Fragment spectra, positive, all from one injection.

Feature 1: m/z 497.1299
strong (>30%): 181.049 [C9H9O4+]
medium (5-30%): 127.040 [C6H7O3+] 136.079 151.042 155.071 [C8H11O3+] 163.035 163.063 167.066 169.053 171.179 182.052 199.058 212.251 255.081 [C19H11O+] 271.095 [C16H15O4+] 279.131 295.075 297.152 299.163 303.061 309.096 [C15H17O7+] 315.175 317.109 325.086 343.103 [C15H19O9+] 343.135 344.097 356.096 394.152 413.158 428.240 436.209 482.373 495.194 495.207 495.277
Annotation: Best ion formula, uncertain: C22H25O13+. Confidence 0.81. Retention time: 181 s.
Candidates for C22H24O13 [M+H]+, with the chance of each: COc1cc(C(=O)OCC2OC(Oc3ccc(O)c(C(=O)O)c3)C(O)C(O)C2O)cc(OC)c1O 0.08; COc1cc(C(=O)OCC2OC(Oc3cc(C(=O)O)ccc3O)C(O)C(O)C2O)cc(OC)c1O 0.04; something else 0.88

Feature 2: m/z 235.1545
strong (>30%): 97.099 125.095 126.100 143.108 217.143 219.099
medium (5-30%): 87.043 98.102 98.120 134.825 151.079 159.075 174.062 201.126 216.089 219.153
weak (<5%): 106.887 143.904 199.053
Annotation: Best ion formula, uncertain: C11H23O5+. This spectrum alone may not be enough to confirm it. Some main peaks are unassigned, so the spectrum may be mixed. Retention time: 166 s.

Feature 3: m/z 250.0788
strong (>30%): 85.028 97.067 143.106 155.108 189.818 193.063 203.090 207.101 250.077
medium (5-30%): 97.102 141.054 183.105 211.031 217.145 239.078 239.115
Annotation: No confident formula. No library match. Retention time: 158 s.

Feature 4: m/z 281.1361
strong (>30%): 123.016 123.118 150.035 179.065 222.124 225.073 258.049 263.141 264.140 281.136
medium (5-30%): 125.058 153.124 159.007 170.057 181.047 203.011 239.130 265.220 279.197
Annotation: Neutral losses: C4H8 to 225.073. Low-mass fragments fit 123.118 C9H15+. No confident formula. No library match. Retention time: 173 s.

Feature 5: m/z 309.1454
strong (>30%): 291.136 [C15H19N2O4+ (H2O lost)] 309.146 [C15H21N2O5+ precursor]
medium (5-30%): 273.124 [C15H17N2O3+ (2 H2O lost)] 292.136
weak (<5%): 101.060 107.051 108.093 121.040 [C6H5N2O+] 132.042 143.111 149.072 201.140 207.099 208.130 209.112 215.259 218.877 219.153 238.086 249.188 259.168 265.080 267.211 268.851 274.124 274.151 274.184 281.077 287.695 290.944 291.170 293.180 293.759 294.103 294.331 307.260
Annotation: C15H21N2O5+; most likely C15H20N2O5 as [M+H]+. No structure assigned. Confidence 0.78. Retention time: 199 s.

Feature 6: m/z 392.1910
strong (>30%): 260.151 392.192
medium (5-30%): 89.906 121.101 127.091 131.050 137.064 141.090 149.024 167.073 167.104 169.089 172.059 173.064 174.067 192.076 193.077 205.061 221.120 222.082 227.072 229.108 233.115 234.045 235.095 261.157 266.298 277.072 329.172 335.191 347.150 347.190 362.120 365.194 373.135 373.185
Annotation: Best ion formula, uncertain: C17H30NO9+. This spectrum alone may not be enough to confirm it. Retention time: 180 s.

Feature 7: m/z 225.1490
strong (>30%): 95.050 [C6H7O+] 99.041 113.097 [C7H13O+] 125.095 [C8H13O+] 163.113 [C11H15O+ (C2H6O2 lost)] 163.147 [C12H19+ (CH2O3 lost)] 170.060 181.015 181.119 191.104 207.139 [C13H19O2+ (H2O lost)] 210.024 225.149 [C13H21O3+ precursor]
medium (5-30%): 149.133 [C11H17+ (C2H4O3 lost)] 188.151
Annotation: Best ion formula, uncertain: C13H21O3+. Confidence 0.56. Retention time: 197 s.

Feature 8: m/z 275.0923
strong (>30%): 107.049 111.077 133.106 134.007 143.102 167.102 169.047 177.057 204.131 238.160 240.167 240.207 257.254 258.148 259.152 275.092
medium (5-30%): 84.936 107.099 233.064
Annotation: Best ion formula, uncertain: C15H15O5+. This scan alone may not settle the call. Some main peaks are unassigned, so the spectrum may be mixed. Retention time: 199 s.

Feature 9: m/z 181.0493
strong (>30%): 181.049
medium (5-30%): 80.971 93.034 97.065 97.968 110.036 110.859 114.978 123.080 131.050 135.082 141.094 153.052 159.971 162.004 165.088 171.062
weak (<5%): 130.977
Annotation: Best ion formula, uncertain: C9H9O4+. This scan alone may not settle the call. Retention time: 177 s.

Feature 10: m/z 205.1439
strong (>30%): 97.063 141.091 [C8H13O2+ (C2H8O2 lost)] 187.134 [C10H19O3+ (H2O lost)]
medium (5-30%): 95.086 [C7H11+] 96.092 99.045 [C5H7O2+] 99.079 [C6H11O+] 123.080 [C8H11O+ (C2H10O3 lost)] 132.081 142.095 149.101 159.097 187.094 187.982 188.145 189.087 205.142 [C10H21O4+ precursor]
weak (<5%): 96.121 169.006 191.102
Annotation: C10H21O4+; most likely C10H20O4 as [M+H]+. No structure assigned. This scan alone may not settle the call. Confidence 0.91. Retention time: 170 s.

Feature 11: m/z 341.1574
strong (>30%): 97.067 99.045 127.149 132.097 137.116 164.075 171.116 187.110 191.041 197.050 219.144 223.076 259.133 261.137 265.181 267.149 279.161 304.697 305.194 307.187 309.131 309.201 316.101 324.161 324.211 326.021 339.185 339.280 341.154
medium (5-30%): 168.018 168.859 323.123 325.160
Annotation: Neutral losses: CH4O to 309.131. Low-mass fragments fit 127.149 C9H19+, 99.045 C5H7O2+. No confident formula. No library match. Retention time: 192 s.

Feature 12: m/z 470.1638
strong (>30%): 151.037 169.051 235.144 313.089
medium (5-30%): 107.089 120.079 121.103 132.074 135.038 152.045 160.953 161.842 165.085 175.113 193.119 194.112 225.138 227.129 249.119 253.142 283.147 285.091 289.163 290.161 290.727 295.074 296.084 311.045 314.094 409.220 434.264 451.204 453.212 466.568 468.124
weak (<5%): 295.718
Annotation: Best ion formula, uncertain: C21H28NO11+. Some main peaks are unassigned, so the spectrum may be mixed. Retention time: 178 s.

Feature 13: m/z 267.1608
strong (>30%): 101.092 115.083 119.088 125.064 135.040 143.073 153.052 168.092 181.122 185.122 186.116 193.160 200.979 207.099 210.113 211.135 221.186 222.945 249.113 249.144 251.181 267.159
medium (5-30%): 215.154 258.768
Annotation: Best ion formula, uncertain: C15H23O4+. This scan alone may not settle the call. Some main peaks are unassigned, so the spectrum may be mixed. Retention time: 198 s.

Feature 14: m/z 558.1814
strong (>30%): 181.049 [C9H9O4+] 182.052 343.102 [C15H19O9+]
medium (5-30%): 155.071 [C8H11O3+] 181.910 183.054 200.062 201.123 220.072 221.076 229.027 238.070 [C11H12NO5+] 243.153 251.181 [C19H23+] 277.095 283.077 [C20H11O2+] 284.138 299.057 307.128 317.144 [C11H25O10+] 325.089 [C15H17O8+] 339.177 [C18H27O6+] 344.109 351.147 354.197 355.230 379.235 385.013 405.060 420.171 442.267 443.267 493.130 [C23H25O12+ (CH7NO2 lost)] 515.197 521.007 533.014
Annotation: Best ion formula, uncertain: C24H32NO14+. Confidence 0.58. Retention time: 169 s.

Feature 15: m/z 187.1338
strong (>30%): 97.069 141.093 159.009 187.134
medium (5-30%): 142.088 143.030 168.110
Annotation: Best ion formula, uncertain: C10H19O3+. Another ion of the same compound would help confirm this. Some main peaks are unassigned, so the spectrum may be mixed. Retention time: 170 s.

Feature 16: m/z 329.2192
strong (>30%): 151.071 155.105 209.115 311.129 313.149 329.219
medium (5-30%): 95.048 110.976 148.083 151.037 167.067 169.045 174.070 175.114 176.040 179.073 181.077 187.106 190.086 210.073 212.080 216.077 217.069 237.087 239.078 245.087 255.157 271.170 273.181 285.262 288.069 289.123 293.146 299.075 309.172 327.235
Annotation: Best ion formula, uncertain: C15H29N4O4+. This spectrum alone may not be enough to confirm it. Some main peaks are unassigned, so the spectrum may be mixed. Retention time: 176 s.

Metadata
Organism: Homo sapiens
MS platform: maXis
Sample metadata: time: week 1.5; treatment: no beauty products; clinical group: healthy; method: C18 positive ESI, maXis Q-TOF; material: skin swab, Foot
Title: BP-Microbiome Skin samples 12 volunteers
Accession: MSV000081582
